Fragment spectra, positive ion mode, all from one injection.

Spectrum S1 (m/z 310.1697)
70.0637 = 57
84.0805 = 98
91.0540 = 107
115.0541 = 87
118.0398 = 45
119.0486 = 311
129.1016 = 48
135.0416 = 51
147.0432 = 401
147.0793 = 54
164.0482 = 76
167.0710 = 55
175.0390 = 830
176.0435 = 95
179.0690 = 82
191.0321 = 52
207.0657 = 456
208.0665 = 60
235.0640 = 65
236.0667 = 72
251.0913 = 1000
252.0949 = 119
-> [M]+ of C16H24NO5, probably Sinapine, COc1cc(C=CC(=O)OCC[N+](C)(C)C)cc(OC)c1O. A better scan would help confirm this. Confidence 0.74. Eluted at 163 s.
Fragment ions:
  70.0637 = C4H8N+
  84.0805 = C5H10N+
  91.0540 = C7H7+ benzyl/tropylium
  115.0541 = C9H7+ (C7H17NO5 lost)
  119.0486 = C8H7O+ (C8H17NO4 lost)
  135.0416 = C8H7O2+ (C8H17NO3 lost)
  147.0432 = C9H7O2+ coumaroyl acylium
  147.0793 = C10H11O+ (C6H13NO4 lost)
  167.0710 = C9H11O3+ (C7H13NO2 lost)
  179.0690 = C10H11O3+ (piece *C=Cc1cc(OC)c(O)c(OC)c1)
  207.0657 = C11H11O4+ (piece *C(=O)C=Cc1cc(OC)c(O)c(OC)c1)
  251.0913 = C13H15O5+ (piece *CCOC(=O)C=Cc1cc(OC)c(O)c(OC)c1)
Candidates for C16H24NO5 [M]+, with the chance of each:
  Sinapine, COc1cc(C=CC(=O)OCC[N+](C)(C)C)cc(OC)c1O (0.74)
  other (0.26)

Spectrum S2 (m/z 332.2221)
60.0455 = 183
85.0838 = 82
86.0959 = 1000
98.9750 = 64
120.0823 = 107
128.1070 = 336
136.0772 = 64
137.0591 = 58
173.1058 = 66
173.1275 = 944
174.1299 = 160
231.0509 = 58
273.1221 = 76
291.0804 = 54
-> Likely formula C15H29N3O5 ([M+H]+, ion C15H30N3O5+). Class: Carboxylic acids and derivatives. A better scan would help confirm this. Confidence 0.83. Eluted at 180 s.
Fragment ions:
  60.0455 = C2H6NO+
  86.0959 = C5H12N+
  128.1070 = C7H14NO+
  137.0591 = C8H9O2+ (C7H21N3O3 lost)
  173.1058 = C11H13N2+ (C4H17NO5 lost)
  173.1275 = C8H17N2O2+ (C7H13NO3 lost)
Candidates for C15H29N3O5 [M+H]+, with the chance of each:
  Ser-Ile-Ile, CCC(C)C(NC(=O)C(NC(=O)C(N)CO)C(C)CC)C(=O)O (0.13)
  Ser-Ile-Leu, CCC(C)C(NC(=O)C(N)CO)C(=O)NC(CC(C)C)C(=O)O (0.08)
  Ser-Leu-Leu, CC(C)CC(NC(=O)C(CC(C)C)NC(=O)C(N)CO)C(=O)O (0.03)
  Ser-Leu-Ile, CCC(C)C(NC(=O)C(CC(C)C)NC(=O)C(N)CO)C(=O)O (0.03)
  other (0.73)

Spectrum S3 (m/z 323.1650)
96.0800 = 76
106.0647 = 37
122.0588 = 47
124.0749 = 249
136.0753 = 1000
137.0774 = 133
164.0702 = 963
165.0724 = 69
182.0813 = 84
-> Ion formula probably C16H23N2O5+. A better scan would help confirm this. Confidence 0.83. Eluted at 191 s.
Fragment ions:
  96.0800 = C6H10N+
  122.0588 = C7H8NO+
  124.0749 = C7H10NO+ (C9H13NO4 lost)
  136.0753 = C8H10NO+ (C8H13NO4 lost)
  164.0702 = C9H10NO2+ (C7H13NO3 lost)
  182.0813 = C9H12NO3+ (C7H11NO2 lost)

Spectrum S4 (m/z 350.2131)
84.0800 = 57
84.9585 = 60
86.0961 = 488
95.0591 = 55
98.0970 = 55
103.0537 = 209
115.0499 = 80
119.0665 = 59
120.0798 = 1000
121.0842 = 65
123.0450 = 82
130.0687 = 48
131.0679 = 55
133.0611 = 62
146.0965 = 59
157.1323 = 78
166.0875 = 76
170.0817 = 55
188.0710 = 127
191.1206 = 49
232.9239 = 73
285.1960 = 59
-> Likely formula C18H27N3O4 ([M+H]+, ion C18H28N3O4+). A better scan would help confirm this. Confidence 0.76. Eluted at 201 s.
Fragment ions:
  84.0800 = C5H10N+
  86.0961 = C5H12N+
  95.0591 = C5H7N2+
  98.0970 = C6H12N+
  103.0537 = C8H7+
  115.0499 = C4H7N2O2+
  120.0798 = C8H10N+
  123.0450 = C7H7O2+
  133.0611 = C4H9N2O3+
  146.0965 = C10H12N+
  157.1323 = C8H17N2O+ (C10H11NO3 lost)
  170.0817 = C8H12NO3+ (C10H16N2O lost)
  188.0710 = C11H10NO2+ (C7H18N2O2 lost)

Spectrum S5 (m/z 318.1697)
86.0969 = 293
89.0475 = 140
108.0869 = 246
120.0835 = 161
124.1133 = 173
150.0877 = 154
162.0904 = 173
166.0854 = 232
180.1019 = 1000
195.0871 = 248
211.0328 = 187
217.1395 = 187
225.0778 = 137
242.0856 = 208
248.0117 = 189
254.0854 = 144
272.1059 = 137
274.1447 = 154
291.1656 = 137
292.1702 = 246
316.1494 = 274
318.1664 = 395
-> Ion formula probably C18H24NO4+. A better scan would help confirm this. Confidence 0.78. Eluted at 204 s.
Fragment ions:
  86.0969 = C5H12N+
  124.1133 = C8H14N+ (C10H10O4 lost)
  162.0904 = C10H12NO+ (C8H12O3 lost)
  166.0854 = C9H12NO2+ (C9H12O2 lost)
  180.1019 = C10H14NO2+ (C8H10O2 lost)
  274.1447 = C16H20NO3+ (C2H4O lost)
  318.1664 = C18H24NO4+ (precursor)

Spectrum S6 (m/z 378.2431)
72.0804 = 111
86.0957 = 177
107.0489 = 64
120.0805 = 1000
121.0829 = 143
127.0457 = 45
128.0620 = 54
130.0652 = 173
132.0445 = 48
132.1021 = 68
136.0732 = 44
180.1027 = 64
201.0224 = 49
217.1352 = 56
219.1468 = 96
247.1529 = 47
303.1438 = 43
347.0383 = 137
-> Likely formula C20H31N3O4 ([M+H]+, ion C20H32N3O4+). A better scan would help confirm this. Confidence 0.74. Eluted at 207 s.
Fragment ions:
  72.0804 = C4H10N+
  86.0957 = C5H12N+
  107.0489 = C7H7O+
  120.0805 = C8H10N+
  130.0652 = C9H8N+
  132.0445 = C8H6NO+
  132.1021 = C6H14NO2+
  136.0732 = C8H10NO+
  180.1027 = C10H14NO2+ (C10H18N2O2 lost)
  219.1468 = C13H19N2O+ (C7H13NO3 lost)
Candidates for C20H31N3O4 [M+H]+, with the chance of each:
  Val-Leu-Phe, CC(C)CC(NC(=O)C(N)C(C)C)C(=O)NC(Cc1ccccc1)C(=O)O (0.13)
  Val-Ile-Phe, CCC(C)C(NC(=O)C(N)C(C)C)C(=O)NC(Cc1ccccc1)C(=O)O (0.06)
  other (0.81)

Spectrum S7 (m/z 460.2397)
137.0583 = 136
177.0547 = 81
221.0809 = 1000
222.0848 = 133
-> Ion formula probably C25H34NO7+. Confidence 0.66. Eluted at 211 s.
Fragment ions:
  137.0583 = C8H9O2+
  177.0547 = C10H9O3+
  221.0809 = C12H13O4+
Candidates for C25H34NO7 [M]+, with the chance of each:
  COc1cc(CC(CO)Oc2ccc(C=CC(=O)OCC[N+](C)(C)C)cc2OC)ccc1O (in silico) (0.11)
  other (0.89)

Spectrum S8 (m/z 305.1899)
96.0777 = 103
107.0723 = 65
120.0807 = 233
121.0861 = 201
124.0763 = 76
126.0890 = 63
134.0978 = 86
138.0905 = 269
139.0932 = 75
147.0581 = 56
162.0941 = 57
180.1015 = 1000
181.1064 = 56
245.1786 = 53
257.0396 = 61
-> Ion formula probably C17H25N2O3+. A better scan would help confirm this. Confidence 0.56. Eluted at 214 s.
Fragment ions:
  120.0807 = C8H10N+ (C9H15NO3 lost)
  121.0861 = C5H13O3+ (C12H12N2 lost)
  124.0763 = C7H10NO+ (C10H15NO2 lost)
  126.0890 = C7H12NO+ (C10H13NO2 lost)
  138.0905 = C8H12NO+ (C9H13NO2 lost)
  180.1015 = C10H14NO2+ (C7H11NO lost)

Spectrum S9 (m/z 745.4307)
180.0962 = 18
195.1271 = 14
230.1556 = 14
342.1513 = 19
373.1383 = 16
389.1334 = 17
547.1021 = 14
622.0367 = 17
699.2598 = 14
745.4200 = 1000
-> Ion formula probably C32H66NaO17+. Another ion of the same compound would help confirm this. Eluted at 218 s.

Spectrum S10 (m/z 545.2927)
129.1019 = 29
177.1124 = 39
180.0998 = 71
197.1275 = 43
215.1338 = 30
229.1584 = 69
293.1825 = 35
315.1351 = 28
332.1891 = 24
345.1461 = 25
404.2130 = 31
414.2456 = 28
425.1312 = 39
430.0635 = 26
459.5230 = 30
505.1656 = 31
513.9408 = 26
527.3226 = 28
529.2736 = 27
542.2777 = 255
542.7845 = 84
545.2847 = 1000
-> Ion formula probably C38H38N2Na+. Another ion of the same compound would help confirm this. Eluted at 222 s.

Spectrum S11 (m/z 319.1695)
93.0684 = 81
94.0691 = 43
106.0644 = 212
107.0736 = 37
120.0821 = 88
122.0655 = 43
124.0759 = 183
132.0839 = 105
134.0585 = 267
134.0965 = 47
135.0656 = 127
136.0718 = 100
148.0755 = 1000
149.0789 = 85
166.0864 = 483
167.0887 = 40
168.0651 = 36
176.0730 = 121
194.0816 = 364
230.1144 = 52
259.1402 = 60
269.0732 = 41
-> Likely formula C17H22N2O4 ([M+H]+, ion C17H23N2O4+). Confidence 0.86. Eluted at 229 s.
Fragment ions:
  93.0684 = C7H9+
  106.0644 = C7H8N+
  124.0759 = C7H10NO+ (C10H13NO3 lost)
  134.0585 = C8H8NO+ (C9H15NO3 lost)
  134.0965 = C9H12N+ (C8H11NO4 lost)
  135.0656 = C5H11O4+ (C12H12N2 lost)
  148.0755 = C9H10NO+ (C8H13NO3 lost)
  166.0864 = C9H12NO2+ (C8H11NO2 lost)
  194.0816 = C10H12NO3+ (C7H11NO lost)
  230.1144 = C14H16NO2+ (C3H7NO2 lost)
  259.1402 = C15H19N2O2+ (C2H4O2 lost)

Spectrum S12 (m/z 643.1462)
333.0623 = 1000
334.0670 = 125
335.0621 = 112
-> Ion formula probably C24H28N8NaO8S2+. Confidence 0.79. Eluted at 234 s.
Candidates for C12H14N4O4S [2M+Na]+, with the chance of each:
  Sulfadoxine, COc1ncnc(NS(=O)(=O)c2ccc(N)cc2)c1OC (0.30)
  Sulfadimethoxine, COc1cc(NS(=O)(=O)c2ccc(N)cc2)nc(OC)n1 (0.06)
  other (0.64)

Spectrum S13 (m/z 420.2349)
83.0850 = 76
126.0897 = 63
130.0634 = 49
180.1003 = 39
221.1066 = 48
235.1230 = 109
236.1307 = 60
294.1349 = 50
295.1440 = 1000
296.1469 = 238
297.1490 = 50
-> Ion formula probably C25H30N3O3+. A better scan would help confirm this. Confidence 0.59. Eluted at 243 s.
Fragment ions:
  83.0850 = C6H11+
  126.0897 = C7H12NO+
  130.0634 = C9H8N+
  221.1066 = C15H13N2+ (C10H17NO3 lost)
  235.1230 = C16H15N2+ (C9H15NO3 lost)

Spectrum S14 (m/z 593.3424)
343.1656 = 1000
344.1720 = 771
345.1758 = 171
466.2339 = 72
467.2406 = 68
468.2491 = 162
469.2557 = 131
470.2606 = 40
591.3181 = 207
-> Likely formula C33H44N4O6 ([M+H]+, ion C33H45N4O6+). Class: Tetrapyrroles and derivatives. A better scan would help confirm this. Confidence 0.76. Eluted at 248 s.
Fragment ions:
  344.1720 = C22H22N3O+
  467.2406 = C28H35O6+ (C5H10N4 lost)
  469.2557 = C28H37O6+ (C5H8N4 lost)
Candidates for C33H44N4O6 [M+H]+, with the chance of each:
  CCC1=C(C)C(=O)NC1CC1=NC(=Cc2[nH]c(CC3NC(=O)C(CC)C3C)c(C)c2CCC(=O)O)C(CCC(=O)O)=C1C (in silico) (0.10)
  CCC=C(C)C(Cc1[nH]c(C=C2N=C(CC3NC(=O)C(C)=C3CC)C(C)=C2CCC(=O)O)c(CCC(=O)O)c1C)NC=O (0.03)
  other (0.87)

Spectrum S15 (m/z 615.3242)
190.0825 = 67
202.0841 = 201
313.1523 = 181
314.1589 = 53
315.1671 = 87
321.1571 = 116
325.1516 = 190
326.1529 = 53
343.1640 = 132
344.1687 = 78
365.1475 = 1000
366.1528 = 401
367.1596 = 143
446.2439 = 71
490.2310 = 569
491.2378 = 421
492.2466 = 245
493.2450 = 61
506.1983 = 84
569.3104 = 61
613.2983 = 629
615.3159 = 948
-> [M+Na]+ of C33H44N4O6; best candidate, uncertain: Urobilinogen, CCC1=C(C)C(Cc2[nH]c(Cc3[nH]c(CC4NC(=O)C(C)=C4CC)c(C)c3CCC(=O)O)c(CCC(=O)O)c2C)NC1=O. Class: Tetrapyrroles and derivatives. Confidence 0.61. Eluted at 248 s.
Fragment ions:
  569.3104 = C32H42N4NaO4+ (CH2O2 lost)
  615.3159 = C33H44N4NaO6+ (precursor)
Candidates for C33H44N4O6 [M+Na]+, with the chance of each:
  Urobilinogen, CCC1=C(C)C(Cc2[nH]c(Cc3[nH]c(CC4NC(=O)C(C)=C4CC)c(C)c3CCC(=O)O)c(CCC(=O)O)c2C)NC1=O (0.61)
  CCC1=C(C)C(Cc2[nH]c(Cc3[nH]c(CC4NC(=O)C(CC)=C4C)c(C)c3CCC(=O)O)c(CCC(=O)O)c2C)NC1=O (0.05)
  other (0.34)

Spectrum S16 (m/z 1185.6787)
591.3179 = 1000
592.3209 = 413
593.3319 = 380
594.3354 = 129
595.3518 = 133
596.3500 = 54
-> Ion formula probably C66H89N8O12+. Another ion of the same compound would help confirm this. Some main peaks are unassigned, so the spectrum may be mixed. Eluted at 248 s.

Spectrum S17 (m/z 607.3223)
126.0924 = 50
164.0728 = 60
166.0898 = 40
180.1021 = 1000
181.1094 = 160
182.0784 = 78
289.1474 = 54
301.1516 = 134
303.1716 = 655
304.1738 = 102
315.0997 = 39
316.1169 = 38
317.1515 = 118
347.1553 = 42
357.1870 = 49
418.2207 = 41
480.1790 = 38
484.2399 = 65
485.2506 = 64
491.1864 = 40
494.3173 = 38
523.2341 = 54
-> Likely formula C33H42N4O7 ([M+H]+, ion C33H43N4O7+). Class: Tetrapyrroles and derivatives. Confidence 0.85. Eluted at 265 s.
Fragment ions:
  126.0924 = C7H12NO+
  180.1021 = C10H14NO2+
  289.1474 = C11H21N4O5+
  418.2207 = C23H32NO6+ (C10H11N3O lost)
  523.2341 = C31H31N4O4+ (C2H12O3 lost)

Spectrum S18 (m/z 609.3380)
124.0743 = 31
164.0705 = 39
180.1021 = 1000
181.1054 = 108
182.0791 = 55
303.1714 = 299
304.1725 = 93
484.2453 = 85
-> Ion formula probably C33H45N4O7+. A better scan would help confirm this. Confidence 0.54. Eluted at 273 s.
Fragment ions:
  180.1021 = C10H14NO2+
  182.0791 = C9H12NO3+
Candidates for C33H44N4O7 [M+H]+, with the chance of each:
  CCC1=C(C)C(Cc2[nH]c(Cc3[nH]c(CC4NC(=O)C(C)=C4CCO)c(C)c3CCC(=O)O)c(CCC(=O)O)c2C)NC1=O (0.14)
  other (0.86)

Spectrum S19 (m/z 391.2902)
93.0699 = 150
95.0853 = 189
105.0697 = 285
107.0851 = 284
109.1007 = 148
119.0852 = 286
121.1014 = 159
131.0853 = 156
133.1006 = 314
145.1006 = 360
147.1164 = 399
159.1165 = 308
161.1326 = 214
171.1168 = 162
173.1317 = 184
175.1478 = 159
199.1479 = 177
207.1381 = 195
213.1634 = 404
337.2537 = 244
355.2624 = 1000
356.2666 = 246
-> Ion formula probably C24H39O4+. Class: Steroids and steroid derivatives. A better scan would help confirm this. Confidence 0.90. Eluted at 274 s.
Fragment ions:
  93.0699 = C7H9+
  95.0853 = C7H11+
  105.0697 = C8H9+
  107.0851 = C8H11+
  109.1007 = C8H13+
  119.0852 = C9H11+
  121.1014 = C9H13+
  131.0853 = C10H11+
  133.1006 = C10H13+
  145.1006 = C11H13+
  147.1164 = C11H15+
  159.1165 = C12H15+
  161.1326 = C12H17+
  171.1168 = C13H15+
  173.1317 = C13H17+
  175.1478 = C13H19+
  199.1479 = C15H19+ (C9H20O4 lost)
  207.1381 = C13H19O2+ (C11H20O2 lost)
  213.1634 = C16H21+ (C8H18O4 lost)
  337.2537 = C24H33O+ (3 H2O lost)
  355.2624 = C24H35O2+ (2 H2O lost)
Candidates, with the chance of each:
  CC(CCC(=O)O)C1CCC2C3CC(=O)C4CC(O)CCC4(C)C3CCC12C as [M+H]+ (0.13)
  3beta,7beta-Dihydroxychol-5-en-24-oic Acid, CC(CCC(=O)O)C1CCC2C3C(O)C=C4CC(O)CCC4(C)C3CCC12C as [M+H]+ (0.05)
  Muricholic acid, CC(CCC(=O)O)C1CCC2C3C(O)C(O)C4CC(O)CCC4(C)C3CCC12C as [M+H-H2O]+ (0.03)
  12alpha-hydroxy-3-oxo-5beta-cholan-24-oate, CC(CCC(=O)O)C1CCC2C3CCC4CC(=O)CCC4(C)C3CC(O)C12C as [M+H]+ (0.03)
  other (0.76)

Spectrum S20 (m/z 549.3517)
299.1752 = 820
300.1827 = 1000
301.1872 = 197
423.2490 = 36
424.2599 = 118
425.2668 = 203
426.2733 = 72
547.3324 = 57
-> Ion formula probably C32H45N4O4+. A better scan would help confirm this. Confidence 0.66. Eluted at 275 s.
Fragment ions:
  425.2668 = C27H37O4+ (C5H8N4 lost)

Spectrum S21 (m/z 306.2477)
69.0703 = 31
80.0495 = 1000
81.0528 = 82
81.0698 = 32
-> Ion formula probably C19H32NO2+. A better scan would help confirm this. Confidence 0.60. Eluted at 278 s.
Fragment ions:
  80.0495 = C5H6N+

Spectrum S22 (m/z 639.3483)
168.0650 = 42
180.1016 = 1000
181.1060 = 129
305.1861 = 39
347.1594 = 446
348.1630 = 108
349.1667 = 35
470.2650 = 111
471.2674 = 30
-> Likely formula C34H46N4O8 ([M+H]+, ion C34H47N4O8+). Class: Tetrapyrroles and derivatives. Confidence 0.77. Eluted at 281 s.
Fragment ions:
  168.0650 = C8H10NO3+
  180.1016 = C10H14NO2+

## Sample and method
Organism or sample type: Homo sapiens
MS platform: maXis
Preparation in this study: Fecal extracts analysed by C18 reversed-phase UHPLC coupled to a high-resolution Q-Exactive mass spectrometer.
Clinical group: healthy
Material: feces
Dataset: IBD Severity Part 2 Human Samples
Keywords: Human, IBD, Fecal, Serum
